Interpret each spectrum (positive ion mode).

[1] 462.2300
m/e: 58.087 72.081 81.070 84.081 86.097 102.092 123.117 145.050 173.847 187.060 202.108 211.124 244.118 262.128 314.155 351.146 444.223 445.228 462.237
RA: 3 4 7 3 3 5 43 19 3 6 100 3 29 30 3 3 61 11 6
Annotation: Ion C21H36NO10+, likely [M+H]+ of C21H35NO10; structure open. tR 94 s.
Annotated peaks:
  462.237 = precursor
  444.223 = C21H34NO9+ (H2O lost)
  262.128 = C11H20NO6+
  244.118 = C11H18NO5+
  202.108 = C9H16NO4+
  187.060 = C8H11O5+
  145.050 = C6H9O4+
  123.117 = C9H15+
  102.092 = C5H12NO+
  81.070 = C6H9+

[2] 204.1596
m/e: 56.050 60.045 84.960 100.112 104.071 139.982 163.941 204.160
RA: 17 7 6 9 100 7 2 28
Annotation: Ion C10H22NO3+, likely [M+H]+ of C10H21NO3; structure open. tR 106 s.
Annotated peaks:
  204.160 = precursor
  104.071 = C4H10NO2+
  100.112 = C6H14N+
  60.045 = C2H6NO+
  56.050 = C3H6N+

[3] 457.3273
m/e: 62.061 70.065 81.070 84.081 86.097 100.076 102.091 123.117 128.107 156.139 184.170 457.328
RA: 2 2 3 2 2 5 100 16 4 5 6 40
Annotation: Ion formula probably C24H45N2O6+. tR 126 s.
Annotated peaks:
  457.328 = precursor
  184.170 = C11H22NO+
  156.139 = C9H18NO+
  128.107 = C7H14NO+
  123.117 = C9H15+
  102.091 = C5H12NO+
  100.076 = C5H10NO+
Candidates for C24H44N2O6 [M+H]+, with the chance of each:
  30% bis[1-(2-hydroxyethyl)-2,2,6,6-tetramethylpiperidin-4-yl], CC1(C)CC(OC(=O)C(=O)OC2CC(C)(C)N(CCO)C(C)(C)C2)CC(C)(C)N1CCO
  70% none of these

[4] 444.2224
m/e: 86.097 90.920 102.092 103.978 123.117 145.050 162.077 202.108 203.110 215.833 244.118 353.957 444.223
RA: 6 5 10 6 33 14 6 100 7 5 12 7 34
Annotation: Candidate ion formulas, none certain: C21H34NO9+ (score 0.71, explains 72%). Assuming C21H34NO9+: main product ions: 244.118 C11H18NO5+, 202.108 C9H16NO4+, 162.077 C6H12NO4+, 145.050 C6H9O4+, 123.117 C9H15+. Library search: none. tR 95 s.

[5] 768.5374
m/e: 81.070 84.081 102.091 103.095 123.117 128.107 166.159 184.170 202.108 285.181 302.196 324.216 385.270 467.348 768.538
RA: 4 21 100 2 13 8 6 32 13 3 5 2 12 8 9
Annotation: Low-mass fragments fit 166.159 C11H20N+, 123.117 C9H15+, 84.081 C5H10N+. Possible markers: 84.081 (lysine or pipecolate immonium). Formula: undetermined. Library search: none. tR 178 s.

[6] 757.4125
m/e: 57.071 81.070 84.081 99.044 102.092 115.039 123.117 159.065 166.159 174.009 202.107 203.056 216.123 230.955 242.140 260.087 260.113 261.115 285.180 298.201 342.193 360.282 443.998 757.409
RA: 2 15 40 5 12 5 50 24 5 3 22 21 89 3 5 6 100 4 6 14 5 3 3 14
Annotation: Low-mass fragments fit 123.117 C9H15+, 102.092 C5H12NO+, 84.081 C5H10N+, 81.070 C6H9+. Possible markers: 84.081 (lysine or pipecolate immonium). Candidate ion formulas, none certain: C37H61N2O14+ (score 0.11, explains 98%). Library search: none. tR 134 s.

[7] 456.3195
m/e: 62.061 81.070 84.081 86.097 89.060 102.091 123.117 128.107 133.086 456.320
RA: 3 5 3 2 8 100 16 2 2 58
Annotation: Low-mass fragments fit 123.117 C9H15+, 89.060 C4H9O2+, 81.070 C6H9+. Formula: undetermined. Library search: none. tR 151 s.

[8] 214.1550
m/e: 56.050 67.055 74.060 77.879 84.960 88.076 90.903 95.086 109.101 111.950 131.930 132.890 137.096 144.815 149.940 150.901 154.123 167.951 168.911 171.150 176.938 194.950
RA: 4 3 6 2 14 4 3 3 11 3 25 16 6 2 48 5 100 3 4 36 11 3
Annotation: Ion formula probably C10H20N3O2+. tR 91 s.
Annotated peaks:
  171.150 = C9H19N2O+ (HNCO lost)
  154.123 = C9H16NO+ (CH4N2O lost)
  137.096 = C9H13O+ (CH7N3O lost)
  109.101 = C8H13+
  74.060 = C3H8NO+
  56.050 = C3H6N+
Candidates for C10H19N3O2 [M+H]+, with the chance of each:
  11% 2-[1-(aminomethyl)cyclohexyl]-N-carbamoylacetamide, NCC1(CC(=O)NC(N)=O)CCCCC1
  7% 6-[(4S,5R)-5-methyl-2-oxoimidazolidin-4-yl]hexanamide, CC1NC(=O)NC1CCCCCC(N)=O
  82% none of these

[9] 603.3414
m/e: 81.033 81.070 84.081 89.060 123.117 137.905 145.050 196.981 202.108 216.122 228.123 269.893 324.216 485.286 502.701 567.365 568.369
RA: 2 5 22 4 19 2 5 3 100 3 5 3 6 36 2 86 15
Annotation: Mass differences fit HCl to 567.365. Low-mass fragments fit 123.117 C9H15+, 84.081 C5H10N+. Possible markers: 84.081 (lysine or pipecolate immonium). Formula: undetermined. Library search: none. tR 141 s.

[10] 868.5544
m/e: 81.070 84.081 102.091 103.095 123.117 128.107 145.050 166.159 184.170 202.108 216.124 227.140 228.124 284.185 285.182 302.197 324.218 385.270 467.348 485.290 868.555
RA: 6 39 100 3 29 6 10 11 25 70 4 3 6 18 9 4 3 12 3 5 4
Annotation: Low-mass fragments fit 166.159 C11H20N+, 123.117 C9H15+, 84.081 C5H10N+, 81.070 C6H9+. Possible markers: 84.081 (lysine or pipecolate immonium). Formula: undetermined. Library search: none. tR 184 s.

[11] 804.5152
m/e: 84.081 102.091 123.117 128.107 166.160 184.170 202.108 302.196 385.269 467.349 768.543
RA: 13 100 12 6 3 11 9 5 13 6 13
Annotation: Low-mass fragments fit 128.107 C7H14NO+, 123.117 C9H15+, 84.081 C5H10N+. Formula: undetermined. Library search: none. tR 167 s.

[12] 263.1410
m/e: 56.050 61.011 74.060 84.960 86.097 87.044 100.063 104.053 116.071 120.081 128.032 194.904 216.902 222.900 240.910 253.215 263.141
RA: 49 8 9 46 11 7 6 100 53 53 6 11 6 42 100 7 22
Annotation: Ion C11H23N2O3S+, likely [M+H]+ of C11H22N2O3S; structure open. This scan alone may not settle the call. tR 93 s.
Annotated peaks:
  263.141 = precursor
  120.081 = C8H10N+
  116.071 = C5H10NO2+
  104.053 = C4H10NS+
  87.044 = C4H7O2+
  86.097 = C5H12N+
  74.060 = C3H8NO+
  61.011 = C2H5S+
  56.050 = C3H6N+

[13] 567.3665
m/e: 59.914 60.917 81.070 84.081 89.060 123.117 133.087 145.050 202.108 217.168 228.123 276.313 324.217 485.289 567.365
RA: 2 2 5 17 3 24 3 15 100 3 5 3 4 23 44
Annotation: Ion C30H51N2O8+, likely [M+H]+ of C30H50N2O8; structure open. tR 147 s.
Annotated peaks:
  567.365 = precursor
  485.289 = C29H41O6+ (CH10N2O2 lost)
  228.123 = C11H18NO4+
  202.108 = C9H16NO4+
  145.050 = C6H9O4+
  123.117 = C9H15+
  84.081 = C5H10N+
  81.070 = C6H9+

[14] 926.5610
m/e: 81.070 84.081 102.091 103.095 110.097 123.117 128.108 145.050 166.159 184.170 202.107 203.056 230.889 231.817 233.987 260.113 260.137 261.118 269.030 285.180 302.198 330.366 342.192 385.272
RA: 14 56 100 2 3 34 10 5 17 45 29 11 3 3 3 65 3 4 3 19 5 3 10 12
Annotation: Low-mass fragments fit 166.159 C11H20N+, 128.108 C7H14NO+, 123.117 C9H15+, 84.081 C5H10N+, 81.070 C6H9+. Possible markers: 84.081 (lysine or pipecolate immonium). Formula: undetermined. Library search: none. tR 168 s.

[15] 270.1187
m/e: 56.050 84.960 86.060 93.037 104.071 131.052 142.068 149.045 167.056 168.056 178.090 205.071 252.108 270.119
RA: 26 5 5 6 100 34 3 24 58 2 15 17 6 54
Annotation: Low-mass fragments fit 104.071 C4H10NO2+, 56.050 C3H6N+. Formula: undetermined. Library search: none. tR 113 s.

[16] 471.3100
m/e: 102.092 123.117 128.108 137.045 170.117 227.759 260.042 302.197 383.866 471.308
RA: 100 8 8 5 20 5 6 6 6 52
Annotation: Low-mass fragments fit 128.108 C7H14NO+, 123.117 C9H15+, 102.092 C5H12NO+. Formula: undetermined. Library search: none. tR 97 s.

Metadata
Source given for the study: environmental samples
MS platform: Q Exactive
Preparation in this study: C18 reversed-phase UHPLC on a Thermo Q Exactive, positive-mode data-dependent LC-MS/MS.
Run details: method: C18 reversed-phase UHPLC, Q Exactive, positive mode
Title: EMP 500 Metabolomics
